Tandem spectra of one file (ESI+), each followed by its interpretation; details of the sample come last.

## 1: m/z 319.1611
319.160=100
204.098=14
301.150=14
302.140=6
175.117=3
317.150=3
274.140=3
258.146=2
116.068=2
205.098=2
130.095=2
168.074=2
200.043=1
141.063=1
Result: Losses from the precursor: H2O to 301.150, CH3NO to 274.140. Fragments with one fitting formula: 130.095 C5H12N3O+. RT 13 s.

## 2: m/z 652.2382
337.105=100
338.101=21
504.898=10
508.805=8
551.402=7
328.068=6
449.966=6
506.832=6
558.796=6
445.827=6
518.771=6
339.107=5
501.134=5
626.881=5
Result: Formula candidates: C34H38NO12+ (46% of fragment height). RT 46 s.

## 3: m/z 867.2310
445.111=100
446.126=17
447.110=11
291.077=6
207.091=5
249.072=5 <C11H14NaO5+>
853.894=4
443.112=4
446.833=4
445.173=4
451.061=4
195.100=4
794.300=4
561.152=3
Result: Composition C40H44NaO20+; not identified further. This scan alone may not settle the call. (p = 0.90). RT 125 s.

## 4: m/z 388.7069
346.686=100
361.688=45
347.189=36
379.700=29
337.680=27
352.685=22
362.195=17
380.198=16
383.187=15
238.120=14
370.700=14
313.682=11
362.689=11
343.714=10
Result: Losses from the precursor: 2 H2O to 352.685. RT 131 s.

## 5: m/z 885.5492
885.552=100 <precursor>
607.258=43 <C35H35N4O6+>
547.232=24 <C33H31N4O4+>
608.256=14
548.233=11
117.086=10
166.124=7
606.245=5
580.263=5 <C36H38NO6+>
609.253=5
774.844=5
159.135=4
355.073=4
111.102=4
Result: Ion formula probably C55H73N4O6+. (p = 0.56). RT 411 s.
Structure candidates for C55H72N4O6 [M+H]+, most likely first: Pheophytin-b, C=Cc1c(C)c2cc3nc(c4c5[nH]c(cc6nc(cc1[nH]2)C(C=O)=C6CC)c(C)c5C(=O)C4C(=O)OC)C(CCC(=O)OCC=C(C)CCCC(C)CCCC(C)CCCC(C)C)C3C (20%) | C=CC1=C(C)c2cc3[nH]c(c4c5nc(cc6[nH]c(cc1n2)c(C=O)c6CC)C(C)=C5C(=O)C4C(=O)OC)C(CCC(=O)OCC=C(C)CCCC(C)CCCC(C)CCCC(C)C)C3C (9%) | CCC1=C(C)c2cc3[nH]c(cc4nc(c5c6[nH]c(cc1n2)c(C)c6C(O)=C5C(=O)OC)C(CCC(=O)OCC=C(C)CCCC(C)CCCC(C)CCCC(C)C)=C4C)c(C)c3C(C)=O (4%) | C=CC1=C(CO)c2cc3[nH]c(cc4nc(c5c6[nH]c(cc1n2)c(C)c6C(O)=C5C(=O)OC)C(CCC(=O)OCC=C(C)CCCC(C)CCCC(C)CCCC(C)C)C4C)c(C)c3C=C (3%) | other (64%)

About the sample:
Organism: Homo sapiens
Acquired on: maXis
Clinical group: healthy
Material: feces
Study: DrugMetabolism
